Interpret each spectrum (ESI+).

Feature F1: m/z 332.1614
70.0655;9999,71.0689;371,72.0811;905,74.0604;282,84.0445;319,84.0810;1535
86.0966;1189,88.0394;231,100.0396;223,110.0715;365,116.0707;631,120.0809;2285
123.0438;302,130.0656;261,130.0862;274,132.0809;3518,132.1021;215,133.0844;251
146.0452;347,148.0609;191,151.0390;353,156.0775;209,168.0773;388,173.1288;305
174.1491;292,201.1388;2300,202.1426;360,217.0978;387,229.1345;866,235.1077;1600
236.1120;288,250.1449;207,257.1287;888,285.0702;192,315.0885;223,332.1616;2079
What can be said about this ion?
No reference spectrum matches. Tentative formulas, best first: C17H22N3O4+ 0.12. By mass alone: 132.0809 C9H10N+, 120.0809 C8H10N+, 116.0707 C5H10NO2+, 86.0966 C5H12N+, 84.0810 C5H10N+, 72.0811 C4H10N+, 70.0655 C4H8N+. Commonly read as 120.0809 (phenylalanine immonium), 84.0810 (lysine or pipecolate immonium), 70.0655 (proline immonium), though other structures fit. It comes off at 1.9 min.

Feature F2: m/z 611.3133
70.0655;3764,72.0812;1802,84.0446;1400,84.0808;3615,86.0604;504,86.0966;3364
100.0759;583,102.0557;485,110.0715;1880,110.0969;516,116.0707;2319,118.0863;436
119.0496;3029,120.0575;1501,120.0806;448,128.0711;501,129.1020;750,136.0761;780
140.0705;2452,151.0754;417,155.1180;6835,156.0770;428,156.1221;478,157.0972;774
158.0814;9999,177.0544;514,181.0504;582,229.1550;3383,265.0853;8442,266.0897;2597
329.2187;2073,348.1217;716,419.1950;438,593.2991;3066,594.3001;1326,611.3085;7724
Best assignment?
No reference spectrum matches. Tentative formulas, best first: C37H43N2O6+ 0.08. By mass alone: 158.0814 C7H12NO3+, 136.0761 C8H10NO+, 128.0711 C6H10NO2+, 116.0707 C5H10NO2+, 110.0969 C7H12N+, 86.0966 C5H12N+, 86.0604 C4H8NO+, 84.0808 C5H10N+, 84.0446 C4H6NO+, 72.0812 C4H10N+, 70.0655 C4H8N+. Commonly read as 86.0966 (leucine or isoleucine immonium), 84.0808 (lysine or pipecolate immonium), 70.0655 (proline immonium), though other structures fit. It comes off at 1.9 min.

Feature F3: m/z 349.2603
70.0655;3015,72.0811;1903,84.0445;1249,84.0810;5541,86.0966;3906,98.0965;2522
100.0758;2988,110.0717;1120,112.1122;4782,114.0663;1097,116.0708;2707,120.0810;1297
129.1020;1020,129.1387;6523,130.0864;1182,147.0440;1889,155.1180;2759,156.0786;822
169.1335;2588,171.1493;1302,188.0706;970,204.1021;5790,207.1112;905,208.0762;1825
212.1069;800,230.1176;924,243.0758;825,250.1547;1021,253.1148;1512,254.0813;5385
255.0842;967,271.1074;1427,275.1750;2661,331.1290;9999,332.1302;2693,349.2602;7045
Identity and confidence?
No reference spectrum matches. Formula: undetermined. By mass alone: 129.1387 C7H17N2+, 120.0810 C8H10N+, 116.0708 C5H10NO2+, 112.1122 C7H14N+, 98.0965 C6H12N+, 86.0966 C5H12N+, 84.0810 C5H10N+, 84.0445 C4H6NO+, 72.0811 C4H10N+, 70.0655 C4H8N+. Commonly read as 86.0966 (leucine or isoleucine immonium), 84.0810 (lysine or pipecolate immonium), 70.0655 (proline immonium), though other structures fit. It comes off at 1.9 min.

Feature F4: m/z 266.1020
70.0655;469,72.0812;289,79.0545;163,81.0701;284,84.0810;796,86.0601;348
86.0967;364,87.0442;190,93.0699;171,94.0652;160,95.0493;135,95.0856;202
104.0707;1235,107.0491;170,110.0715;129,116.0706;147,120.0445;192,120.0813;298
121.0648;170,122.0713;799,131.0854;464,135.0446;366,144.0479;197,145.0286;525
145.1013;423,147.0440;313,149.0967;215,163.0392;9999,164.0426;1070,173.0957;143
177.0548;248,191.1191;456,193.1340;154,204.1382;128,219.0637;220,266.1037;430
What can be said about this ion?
[M+H]+ of C13H15NO5; best candidate, uncertain: O=C(O)CCCNC(=O)C=Cc1ccc(O)c(O)c1. It comes off at 1.9 min.
Peak assignments: 70.0655 = C4H8N+; 84.0810 = C5H10N+; 104.0707 = C4H10NO2+; 131.0854 = C10H11+; 145.0286 = C9H5O2+; 145.1013 = C11H13+; 163.0392 = C9H7O3+; 266.1037 = precursor
Ranked candidates for C13H15NO5 [M+H]+: O=C(O)CCCNC(=O)C=Cc1ccc(O)c(O)c1: 51%; none of these: 49%

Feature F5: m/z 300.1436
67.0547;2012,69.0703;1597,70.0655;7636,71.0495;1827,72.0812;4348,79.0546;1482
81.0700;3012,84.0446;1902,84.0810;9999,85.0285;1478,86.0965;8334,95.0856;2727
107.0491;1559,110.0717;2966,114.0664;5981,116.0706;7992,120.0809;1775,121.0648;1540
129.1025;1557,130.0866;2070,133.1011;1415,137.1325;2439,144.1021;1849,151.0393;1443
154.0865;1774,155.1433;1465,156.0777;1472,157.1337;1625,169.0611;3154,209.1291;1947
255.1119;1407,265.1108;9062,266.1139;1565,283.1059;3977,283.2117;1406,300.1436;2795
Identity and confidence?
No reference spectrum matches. Formula: undetermined. Mass differences fit C6H10O4 to 154.0865, C6H12O6 to 120.0809. By mass alone: 155.1433 C10H19O+, 154.0865 C8H12NO2+, 137.1325 C10H17+, 133.1011 C10H13+, 130.0866 C6H12NO2+, 129.1025 C6H13N2O+, 120.0809 C8H10N+, 116.0706 C5H10NO2+, 95.0856 C7H11+, 86.0965 C5H12N+, 85.0285 C4H5O2+, 84.0810 C5H10N+, 84.0446 C4H6NO+, 81.0700 C6H9+, 79.0546 C6H7+, 72.0812 C4H10N+, 71.0495 C4H7O+, 70.0655 C4H8N+, 69.0703 C5H9+, 67.0547 C5H7+. Commonly read as 120.0809 (phenylalanine immonium), 86.0965 (leucine or isoleucine immonium), 84.0810 (lysine or pipecolate immonium), though other structures fit. It comes off at 1.9 min.

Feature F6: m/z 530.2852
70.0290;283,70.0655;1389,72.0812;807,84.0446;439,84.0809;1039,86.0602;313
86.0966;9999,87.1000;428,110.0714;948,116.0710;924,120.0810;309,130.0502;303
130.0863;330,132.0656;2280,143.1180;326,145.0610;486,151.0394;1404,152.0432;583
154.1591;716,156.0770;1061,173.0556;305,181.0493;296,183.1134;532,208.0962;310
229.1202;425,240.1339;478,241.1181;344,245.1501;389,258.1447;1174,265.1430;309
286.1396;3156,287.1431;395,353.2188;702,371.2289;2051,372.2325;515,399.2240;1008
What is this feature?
Best ion formula, uncertain: C23H40N5O9+. A better scan would help confirm this. It comes off at 2.0 min.
Peak assignments: 70.0655 = C4H8N+; 72.0812 = C4H10N+; 84.0446 = C4H6NO+; 84.0809 = C5H10N+; 86.0966 = C5H12N+; 110.0714 = C5H8N3+; 116.0710 = C5H10NO2+; 132.0656 = C5H10NO3+; 145.0610 = C5H9N2O3+; 151.0394 = C8H7O3+; 154.1591 = C10H20N+; 156.0770 = C6H10N3O2+; 183.1134 = C9H15N2O2+; 240.1339 = C11H18N3O3+; 258.1447 = C11H20N3O4+; 286.1396 = C12H20N3O5+; 399.2240 = C18H31N4O6+

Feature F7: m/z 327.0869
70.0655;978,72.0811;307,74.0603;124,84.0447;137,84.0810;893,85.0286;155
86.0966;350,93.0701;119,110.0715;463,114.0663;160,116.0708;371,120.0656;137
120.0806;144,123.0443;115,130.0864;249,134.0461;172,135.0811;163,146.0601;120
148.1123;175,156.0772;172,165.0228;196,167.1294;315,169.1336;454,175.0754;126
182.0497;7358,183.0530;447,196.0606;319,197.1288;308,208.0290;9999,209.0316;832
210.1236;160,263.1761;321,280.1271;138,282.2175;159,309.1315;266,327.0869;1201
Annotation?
[M+H]+ of C11H14N6O4S; best candidate, uncertain: CSc1nc(NC(=O)NC(C(=O)O)C(C)O)c2[nH]cnc2n1. It comes off at 2.0 min.
Peak assignments: 70.0655 = C4H8N+; 84.0810 = C5H10N+; 110.0715 = C5H8N3+; 182.0497 = C6H8N5S+; 208.0290 = C7H6N5OS+; 327.0869 = precursor
Ranked candidates for C11H14N6O4S [M+H]+: CSc1nc(NC(=O)NC(C(=O)O)C(C)O)c2[nH]cnc2n1: 54%; none of these: 46%

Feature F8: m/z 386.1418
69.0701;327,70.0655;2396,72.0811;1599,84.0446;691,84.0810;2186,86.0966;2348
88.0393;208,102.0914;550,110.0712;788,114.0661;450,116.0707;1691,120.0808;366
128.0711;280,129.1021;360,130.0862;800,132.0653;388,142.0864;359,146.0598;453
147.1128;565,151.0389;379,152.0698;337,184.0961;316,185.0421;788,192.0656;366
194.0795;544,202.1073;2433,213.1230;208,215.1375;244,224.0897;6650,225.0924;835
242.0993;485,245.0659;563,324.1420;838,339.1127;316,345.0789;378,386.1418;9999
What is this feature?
Best ion formula, uncertain: C15H25NNaO9+. This ion alone may not settle the call. It comes off at 2.0 min.
Peak assignments: 69.0701 = C5H9+; 70.0655 = C4H8N+; 72.0811 = C4H10N+; 84.0446 = C4H6NO+; 84.0810 = C5H10N+; 86.0966 = C5H12N+; 102.0914 = C5H12NO+; 116.0707 = C5H10NO2+; 120.0808 = C8H10N+; 128.0711 = C6H10NO2+; 130.0862 = C6H12NO2+; 132.0653 = C5H10NO3+; 142.0864 = C7H12NO2+; 146.0598 = C9H8NO+; 151.0389 = C8H7O3+; 152.0698 = C8H10NO2+; 184.0961 = C9H14NO3+; 185.0421 = C6H10NaO5+; 192.0656 = C10H10NO3+; 194.0795 = C8H13NNaO3+; 202.1073 = C9H16NO4+; 224.0897 = C9H15NNaO4+; 242.0993 = C9H17NNaO5+; 245.0659 = C10H13O7+; 324.1420 = C14H23NNaO6+; 386.1418 = precursor

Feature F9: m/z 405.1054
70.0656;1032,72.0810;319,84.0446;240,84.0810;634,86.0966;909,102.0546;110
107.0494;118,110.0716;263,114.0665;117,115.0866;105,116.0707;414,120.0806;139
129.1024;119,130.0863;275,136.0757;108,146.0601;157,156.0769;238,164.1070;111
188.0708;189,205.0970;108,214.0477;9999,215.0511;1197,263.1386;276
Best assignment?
Best ion formula, uncertain: C20H18N2NaO6+. It comes off at 2.0 min.
Peak assignments: 70.0656 = C4H8N+; 84.0810 = C5H10N+; 116.0707 = C5H10NO2+; 214.0477 = C10H9NNaO3+

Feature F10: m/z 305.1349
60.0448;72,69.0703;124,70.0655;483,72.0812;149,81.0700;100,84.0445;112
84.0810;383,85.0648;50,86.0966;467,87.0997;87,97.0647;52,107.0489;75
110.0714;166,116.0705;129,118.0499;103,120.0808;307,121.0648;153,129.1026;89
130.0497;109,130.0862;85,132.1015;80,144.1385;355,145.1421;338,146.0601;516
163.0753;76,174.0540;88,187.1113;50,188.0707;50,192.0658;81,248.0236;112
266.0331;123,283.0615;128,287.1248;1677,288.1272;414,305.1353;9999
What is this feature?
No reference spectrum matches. Tentative formulas, best first: C12H21N2O7+ 0.57; C13H17N6O3+ 0.09. Top candidate: [M+H]+ of C12H20N2O7. If C12H21N2O7+: fragment formulas: 287.1248 C12H19N2O6+, 192.0658 C10H10NO3+, 174.0540 C10H8NO2+, 163.0753 C10H11O2+, 146.0601 C9H8NO+, 144.1385 C8H18NO+, 132.1015 C6H14NO2+, 130.0862 C6H12NO2+, 130.0497 C5H8NO3+, 129.1026 C6H13N2O+, 121.0648 C8H9O+, 120.0808 C8H10N+, 118.0499 C4H8NO3+, 116.0705 C5H10NO2+, 107.0489 C7H7O+, 86.0966 C5H12N+, 84.0810 C5H10N+, 84.0445 C4H6NO+, 81.0700 C6H9+, 72.0812 C4H10N+, 70.0655 C4H8N+, 69.0703 C5H9+, 60.0448 C2H6NO+. Mass differences fit H2O to 287.1248. It comes off at 2.0 min.

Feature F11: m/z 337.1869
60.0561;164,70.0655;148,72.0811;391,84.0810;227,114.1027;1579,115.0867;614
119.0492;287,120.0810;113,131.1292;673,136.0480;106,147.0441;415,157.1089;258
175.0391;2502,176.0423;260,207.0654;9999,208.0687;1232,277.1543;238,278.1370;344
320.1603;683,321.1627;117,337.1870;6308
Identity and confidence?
[M+H]+ of C16H24N4O4; best candidate, uncertain: Sinapoylagmatine, COc1cc(C=CC(=O)NCCCCN=C(N)N)cc(OC)c1O. Class: Cinnamic acids and derivatives. It comes off at 2.0 min.
Peak assignments: 114.1027 = C5H12N3+; 115.0867 = C5H11N2O+; 131.1292 = C5H15N4+; 147.0441 = C9H7O2+; 175.0391 = C10H7O3+; 207.0654 = C11H11O4+; 320.1603 = C16H22N3O4+; 337.1870 = precursor
Ranked candidates for C16H24N4O4 [M+H]+: Sinapoylagmatine, COc1cc(C=CC(=O)NCCCCN=C(N)N)cc(OC)c1O: 64%; none of these: 36%

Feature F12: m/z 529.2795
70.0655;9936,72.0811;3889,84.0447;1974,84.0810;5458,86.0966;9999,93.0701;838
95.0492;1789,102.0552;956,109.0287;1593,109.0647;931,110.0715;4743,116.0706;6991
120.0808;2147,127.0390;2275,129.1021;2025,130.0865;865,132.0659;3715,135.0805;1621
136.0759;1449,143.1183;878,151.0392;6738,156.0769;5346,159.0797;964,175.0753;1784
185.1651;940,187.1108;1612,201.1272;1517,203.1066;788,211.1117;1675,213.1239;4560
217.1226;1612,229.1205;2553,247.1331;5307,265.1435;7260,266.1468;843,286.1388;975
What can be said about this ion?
The ion at 265.1435 would be the monomer if this is a proton-bound dimer. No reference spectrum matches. Formula: undetermined. By mass alone: 143.1183 C7H15N2O+, 136.0759 C8H10NO+, 132.0659 C5H10NO3+, 130.0865 C6H12NO2+, 120.0808 C8H10N+, 116.0706 C5H10NO2+, 109.0287 C6H5O2+, 102.0552 C4H8NO2+, 93.0701 C7H9+, 86.0966 C5H12N+, 84.0810 C5H10N+, 84.0447 C4H6NO+, 72.0811 C4H10N+, 70.0655 C4H8N+. Commonly read as 120.0808 (phenylalanine immonium), 86.0966 (leucine or isoleucine immonium), 84.0810 (lysine or pipecolate immonium), though other structures fit. It comes off at 2.0 min.

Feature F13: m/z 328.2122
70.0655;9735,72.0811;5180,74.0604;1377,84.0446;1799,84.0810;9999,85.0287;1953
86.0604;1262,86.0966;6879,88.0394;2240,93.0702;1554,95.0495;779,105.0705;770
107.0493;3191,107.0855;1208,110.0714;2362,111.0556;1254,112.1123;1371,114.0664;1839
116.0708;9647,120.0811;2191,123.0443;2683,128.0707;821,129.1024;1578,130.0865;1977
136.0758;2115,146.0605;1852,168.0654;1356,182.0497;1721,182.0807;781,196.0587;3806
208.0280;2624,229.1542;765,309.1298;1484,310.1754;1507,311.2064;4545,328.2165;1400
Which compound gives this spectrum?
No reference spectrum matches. Tentative formulas, best first: C17H30NO5+ 0.40. By mass alone: 130.0865 C6H12NO2+, 123.0443 C7H7O2+, 120.0811 C8H10N+, 116.0708 C5H10NO2+, 112.1123 C7H14N+, 111.0556 C5H7N2O+, 107.0855 C8H11+, 105.0705 C8H9+, 95.0495 C6H7O+, 93.0702 C7H9+, 88.0394 C3H6NO2+, 86.0966 C5H12N+, 86.0604 C4H8NO+, 85.0287 C4H5O2+, 84.0810 C5H10N+, 84.0446 C4H6NO+, 74.0604 C3H8NO+, 72.0811 C4H10N+, 70.0655 C4H8N+. Commonly read as 120.0811 (phenylalanine immonium), 86.0966 (leucine or isoleucine immonium), 84.0810 (lysine or pipecolate immonium), though other structures fit. It comes off at 2.0 min.

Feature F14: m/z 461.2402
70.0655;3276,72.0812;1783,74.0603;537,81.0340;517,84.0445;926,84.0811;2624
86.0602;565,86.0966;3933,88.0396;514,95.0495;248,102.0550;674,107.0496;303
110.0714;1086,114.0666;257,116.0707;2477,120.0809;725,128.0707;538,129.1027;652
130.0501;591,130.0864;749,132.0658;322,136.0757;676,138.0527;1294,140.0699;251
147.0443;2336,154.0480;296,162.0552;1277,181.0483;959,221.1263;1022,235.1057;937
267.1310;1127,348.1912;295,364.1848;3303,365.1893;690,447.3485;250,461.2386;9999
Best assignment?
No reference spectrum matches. Formula: undetermined. By mass alone: 132.0658 C5H10NO3+, 130.0501 C5H8NO3+, 129.1027 C6H13N2O+, 120.0809 C8H10N+, 116.0707 C5H10NO2+, 107.0496 C7H7O+, 102.0550 C4H8NO2+, 95.0495 C6H7O+, 88.0396 C3H6NO2+, 86.0966 C5H12N+, 86.0602 C4H8NO+, 84.0811 C5H10N+, 84.0445 C4H6NO+, 81.0340 C5H5O+, 74.0603 C3H8NO+, 72.0812 C4H10N+, 70.0655 C4H8N+. Commonly read as 120.0809 (phenylalanine immonium), 86.0966 (leucine or isoleucine immonium), 84.0811 (lysine or pipecolate immonium), though other structures fit. It comes off at 2.1 min.

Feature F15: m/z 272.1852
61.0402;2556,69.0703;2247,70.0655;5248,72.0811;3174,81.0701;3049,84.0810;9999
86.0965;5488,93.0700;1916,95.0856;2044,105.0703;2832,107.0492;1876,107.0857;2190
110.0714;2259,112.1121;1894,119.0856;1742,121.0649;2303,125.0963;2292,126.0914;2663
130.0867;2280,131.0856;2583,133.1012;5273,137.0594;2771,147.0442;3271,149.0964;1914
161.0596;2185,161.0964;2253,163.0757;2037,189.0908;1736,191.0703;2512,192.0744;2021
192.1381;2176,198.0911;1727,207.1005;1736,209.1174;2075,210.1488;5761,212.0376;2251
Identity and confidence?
Best ion formula, uncertain: C14H26NO4+. A better scan would help confirm this. It comes off at 2.1 min.
Peak assignments: 69.0703 = C5H9+; 70.0655 = C4H8N+; 72.0811 = C4H10N+; 81.0701 = C6H9+; 84.0810 = C5H10N+; 86.0965 = C5H12N+; 93.0700 = C7H9+; 95.0856 = C7H11+; 105.0703 = C8H9+; 107.0492 = C7H7O+; 107.0857 = C8H11+; 112.1121 = C7H14N+; 119.0856 = C9H11+; 121.0649 = C8H9O+; 125.0963 = C8H13O+; 126.0914 = C7H12NO+; 130.0867 = C6H12NO2+; 131.0856 = C10H11+; 133.1012 = C10H13+; 137.0594 = C8H9O2+; 147.0442 = C9H7O2+; 149.0964 = C10H13O+; 161.0964 = C11H13O+; 192.1381 = C12H18NO+; 209.1174 = C12H17O3+; 210.1488 = C12H20NO2+

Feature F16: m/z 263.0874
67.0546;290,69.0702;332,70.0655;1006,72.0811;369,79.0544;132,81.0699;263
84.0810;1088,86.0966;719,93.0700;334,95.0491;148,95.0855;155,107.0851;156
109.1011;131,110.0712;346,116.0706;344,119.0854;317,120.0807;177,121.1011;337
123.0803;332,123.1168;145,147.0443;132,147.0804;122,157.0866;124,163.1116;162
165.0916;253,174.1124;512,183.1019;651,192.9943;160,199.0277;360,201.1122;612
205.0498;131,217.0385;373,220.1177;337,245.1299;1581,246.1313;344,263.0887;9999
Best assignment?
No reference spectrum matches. Formula: undetermined. By mass alone: 123.1168 C9H15+, 119.0854 C9H11+, 116.0706 C5H10NO2+, 109.1011 C8H13+, 107.0851 C8H11+, 95.0855 C7H11+, 93.0700 C7H9+, 81.0699 C6H9+, 79.0544 C6H7+, 72.0811 C4H10N+, 70.0655 C4H8N+, 69.0702 C5H9+. Commonly read as 70.0655 (proline immonium), though other structures fit. It comes off at 2.1 min.

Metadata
Organism: Mus musculus
Acquired on: Q Exactive
Preparation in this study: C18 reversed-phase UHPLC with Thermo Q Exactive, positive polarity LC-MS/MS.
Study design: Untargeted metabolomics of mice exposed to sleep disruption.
Treatment: sleep disruption (group not specified)
Method: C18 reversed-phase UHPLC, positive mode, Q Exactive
Strain: C57BL/6N
Study: ONR MouseStudy
